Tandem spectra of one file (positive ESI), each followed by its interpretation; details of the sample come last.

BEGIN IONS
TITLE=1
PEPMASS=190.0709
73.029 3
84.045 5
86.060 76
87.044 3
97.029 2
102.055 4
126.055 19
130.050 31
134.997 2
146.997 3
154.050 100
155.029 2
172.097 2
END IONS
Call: Likely formula C7H11NO5 ([M+H]+, ion C7H12NO5+). Likely class: Carboxylic acids and derivatives. Elutes at 243 s.
Peak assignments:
  84.045 = C4H6NO+
  86.060 = C4H8NO+
  102.055 = C4H8NO2+ loss of C3H4O3
  126.055 = C6H8NO2+ loss of CH2O2 + H2O
  130.050 = C5H8NO3+ loss of C2H4O2
  154.050 = C7H8NO3+ loss of 2 H2O
Ranked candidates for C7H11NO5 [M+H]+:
  4-[(2-carboxyacetyl)amino]butanoic acid, O=C(O)CCCNC(=O)CC(=O)O (in silico), p=0.16
  O=C(O)CCCNC(=O)C(=O)CO (in silico), p=0.03
  none of these, p=0.81

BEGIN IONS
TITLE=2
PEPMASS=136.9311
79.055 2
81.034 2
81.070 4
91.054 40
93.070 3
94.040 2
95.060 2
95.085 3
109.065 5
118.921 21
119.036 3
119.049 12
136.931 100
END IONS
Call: Neutral losses: H2O to 118.921. No confident formula. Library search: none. Elutes at 243 s.

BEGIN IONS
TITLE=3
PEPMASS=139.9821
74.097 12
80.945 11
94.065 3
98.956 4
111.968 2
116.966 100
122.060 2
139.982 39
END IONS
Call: Likely inorganic or metal-containing ion. This scan alone may not settle the call. Elutes at 240 s.

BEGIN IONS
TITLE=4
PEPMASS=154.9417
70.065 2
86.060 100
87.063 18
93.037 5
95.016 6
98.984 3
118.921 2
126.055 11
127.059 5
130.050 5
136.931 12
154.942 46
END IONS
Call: Neutral losses: H2O to 136.931. No confident formula. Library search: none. Elutes at 243 s.

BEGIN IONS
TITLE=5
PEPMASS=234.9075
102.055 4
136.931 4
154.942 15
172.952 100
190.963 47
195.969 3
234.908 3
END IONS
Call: Likely inorganic or metal-containing ion. Elutes at 248 s.

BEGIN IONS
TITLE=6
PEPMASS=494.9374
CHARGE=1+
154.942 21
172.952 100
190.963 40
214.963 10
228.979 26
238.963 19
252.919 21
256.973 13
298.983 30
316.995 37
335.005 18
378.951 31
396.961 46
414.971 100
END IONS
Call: Likely inorganic or metal-containing ion. Elutes at 247 s.

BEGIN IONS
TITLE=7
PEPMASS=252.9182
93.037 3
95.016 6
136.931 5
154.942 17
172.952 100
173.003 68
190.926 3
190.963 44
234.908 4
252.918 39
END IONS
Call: Likely inorganic or metal-containing ion. Elutes at 247 s.

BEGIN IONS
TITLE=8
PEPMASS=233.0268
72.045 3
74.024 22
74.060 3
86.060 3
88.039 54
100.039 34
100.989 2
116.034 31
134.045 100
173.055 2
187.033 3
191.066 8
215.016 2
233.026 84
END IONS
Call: Ion formula probably C6H10NaO8+. This scan alone may not settle the call. Much of the strong signal is not assigned to this ion. Elutes at 244 s.

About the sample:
Species: Solanum lycopersicum
Instrument: Q Exactive
Study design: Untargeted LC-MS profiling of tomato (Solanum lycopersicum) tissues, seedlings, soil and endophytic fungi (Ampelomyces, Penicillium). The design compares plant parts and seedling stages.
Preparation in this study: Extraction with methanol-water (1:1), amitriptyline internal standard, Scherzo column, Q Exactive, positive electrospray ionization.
Material: Seedling
Time: 48h
Method: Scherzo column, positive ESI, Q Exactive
Extract: methanol-water (1:1)
Title: Tomato Endophyte Positive Mode
Tags: Tomato, Endophyte
